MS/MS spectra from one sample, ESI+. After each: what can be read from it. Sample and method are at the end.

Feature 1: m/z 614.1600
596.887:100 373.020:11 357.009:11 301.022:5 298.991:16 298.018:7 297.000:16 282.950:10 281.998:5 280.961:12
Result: Likely siloxane background ion. A better scan would help confirm this. Estimated probability 0.93. Retention time: 14.2 min.

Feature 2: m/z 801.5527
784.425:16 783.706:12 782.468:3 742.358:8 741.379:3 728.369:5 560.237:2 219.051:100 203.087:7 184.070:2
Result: [M+NH4]+ of C48H69N3O6; a weak lead is Irganox 3114, CC(C)(C)c1cc(Cn2c(=O)n(Cc3cc(C(C)(C)C)c(O)c(C(C)(C)C)c3)c(=O)n(Cc3cc(C(C)(C)C)c(O)c(C(C)(C)C)c3)c2=O)cc(C(C)(C)C)c1O or something close to it. A better scan would help confirm this. Estimated probability 0.62. Retention time: 14.5 min.
Candidates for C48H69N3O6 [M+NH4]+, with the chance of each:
Irganox 3114, CC(C)(C)c1cc(Cn2c(=O)n(Cc3cc(C(C)(C)C)c(O)c(C(C)(C)C)c3)c(=O)n(Cc3cc(C(C)(C)C)c(O)c(C(C)(C)C)c3)c2=O)cc(C(C)(C)C)c1O, p=0.28
something else, p=0.72
Peak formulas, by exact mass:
219.051 C9H7N4O3+

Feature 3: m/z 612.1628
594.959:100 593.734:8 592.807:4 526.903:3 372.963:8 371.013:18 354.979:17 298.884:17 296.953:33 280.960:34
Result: Likely siloxane background ion. A better scan would help confirm this. Estimated probability 0.93. Retention time: 14.4 min.

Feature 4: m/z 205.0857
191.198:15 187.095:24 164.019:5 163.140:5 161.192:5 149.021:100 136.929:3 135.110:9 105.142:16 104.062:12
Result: Ion formula C12H13O3+; adduct and structure open. A better scan would help confirm this. Much of the strong signal is not assigned to this ion. Retention time: 14.4 min.

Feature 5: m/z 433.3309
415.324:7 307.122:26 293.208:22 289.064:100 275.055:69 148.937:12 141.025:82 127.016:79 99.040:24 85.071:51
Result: Tentative composition C27H45O4+. A better scan would help confirm this. Much of the strong signal is not assigned to this ion. Retention time: 14.4 min.

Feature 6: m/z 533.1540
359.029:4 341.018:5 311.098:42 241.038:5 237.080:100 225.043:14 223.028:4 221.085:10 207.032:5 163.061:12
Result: Candidate ion formulas, none certain: C20H29N4O11S+ 0.32. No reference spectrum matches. Retention time: 14.3 min.

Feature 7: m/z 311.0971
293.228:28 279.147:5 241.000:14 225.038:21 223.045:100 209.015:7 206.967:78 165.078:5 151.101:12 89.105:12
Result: Likely siloxane background ion. A better scan would help confirm this. Estimated probability 0.93. Retention time: 14.3 min.

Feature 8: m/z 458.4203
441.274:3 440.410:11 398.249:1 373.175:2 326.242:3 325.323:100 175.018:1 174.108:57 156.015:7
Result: Ion formula C27H56NO4+; adduct and structure open. A better scan would help confirm this. Much of the strong signal is not assigned to this ion. Retention time: 14.6 min.

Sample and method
Sample origin: Homo sapiens
Mass spectrometer: LTQ Velos ETD
Material: blood plasma
Method: LC-MS/MS lipidomics positive mode
Clinical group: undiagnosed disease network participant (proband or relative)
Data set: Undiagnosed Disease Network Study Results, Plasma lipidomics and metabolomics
